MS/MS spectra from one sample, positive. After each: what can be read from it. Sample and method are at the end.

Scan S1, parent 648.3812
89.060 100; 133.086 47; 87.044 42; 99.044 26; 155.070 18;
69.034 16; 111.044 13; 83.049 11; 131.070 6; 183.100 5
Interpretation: Likely formula C28H54O15 ([M+NH4]+, ion C28H58NO15+). (p = 0.81). Retention 158 s.
Annotated peaks: 155.070 C8H11O3+ | 133.086 C6H13O3+ | 131.070 C6H11O3+ | 111.044 C6H7O2+ | 99.044 C5H7O2+ | 89.060 C4H9O2+ | 87.044 C4H7O2+ | 83.049 C5H7O+ | 69.034 C4H5O+

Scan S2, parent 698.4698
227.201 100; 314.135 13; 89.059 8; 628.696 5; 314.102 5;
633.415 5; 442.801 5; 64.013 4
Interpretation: Formula candidates: C34H68NO13+ (68% of fragment height). By mass alone: 89.059 C4H9O2+. Retention 324 s.

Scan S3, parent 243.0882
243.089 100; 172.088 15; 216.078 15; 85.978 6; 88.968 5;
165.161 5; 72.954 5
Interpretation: Tentatively lumichrome, Cc1cc2nc3[nH]c(=O)[nH]c(=O)c3nc2cc1C (C12H10N4O2, [M+H]+). (p = 0.55). Retention 169 s.
Candidates for C12H10N4O2 [M+H]+, with the chance of each: lumichrome, Cc1cc2nc3[nH]c(=O)[nH]c(=O)c3nc2cc1C: 55% | 9,10-dimethylbenzo[g]pteridine-2,4-dione, Cc1cccc2nc3c(=O)[nH]c(=O)nc-3n(C)c12: 6% | Cc1cc(C)c2nc3c(=O)[nH][nH]c(=O)c3nc2c1: 4% | not listed: 35%
Annotated peaks: 243.089 C12H11N4O2+ precursor | 216.078 C11H10N3O2+ (loss of HCN) | 172.088 C10H10N3+ (loss of C2HNO2)

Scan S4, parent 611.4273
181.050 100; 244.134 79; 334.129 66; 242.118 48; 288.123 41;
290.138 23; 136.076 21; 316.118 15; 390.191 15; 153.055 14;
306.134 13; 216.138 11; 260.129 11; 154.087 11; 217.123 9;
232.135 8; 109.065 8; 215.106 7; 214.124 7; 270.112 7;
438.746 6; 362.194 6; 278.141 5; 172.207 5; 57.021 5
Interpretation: By mass alone: 154.087 C8H12NO2+, 153.055 C8H9O3+, 136.076 C8H10NO+, 109.065 C7H9O+. Often a marker: 136.076 (tyrosine immonium); isomers are possible. Retention 405 s.

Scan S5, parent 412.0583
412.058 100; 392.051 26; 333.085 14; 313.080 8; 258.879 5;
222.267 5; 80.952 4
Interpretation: [M+H]+ of C17H12F3N3O4S; a weak lead is Carboxylic acid celecoxib, NS(=O)(=O)c1ccc(-n2nc(C(F)(F)F)cc2-c2ccc(C(=O)O)cc2)cc1 or something close to it. (p = 0.51). Retention 245 s.
Candidates for C17H12F3N3O4S [M+H]+, with the chance of each: Carboxylic acid celecoxib, NS(=O)(=O)c1ccc(-n2nc(C(F)(F)F)cc2-c2ccc(C(=O)O)cc2)cc1: 21% | not listed: 79%
Annotated peaks: 412.058 C17H13F3N3O4S+ precursor | 392.051 C17H12F2N3O4S+ (loss of HF) | 333.085 C17H12F3N2O2+ (loss of HNO2S) | 313.080 C14H12F3N2O3+ (loss of C3HNOS)

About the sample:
Species: Homo sapiens
Acquired on: Q Exactive
Study design: Untargeted LC-MS/MS profiling of plasma from patients with osteoarthritis. The runs are individual patient samples together with pooled QC and blanks, with no comparison groups.
Sample: clinical group: osteoarthritis; material: plasma
Dataset: 05122022 Osteoarthritis plasma
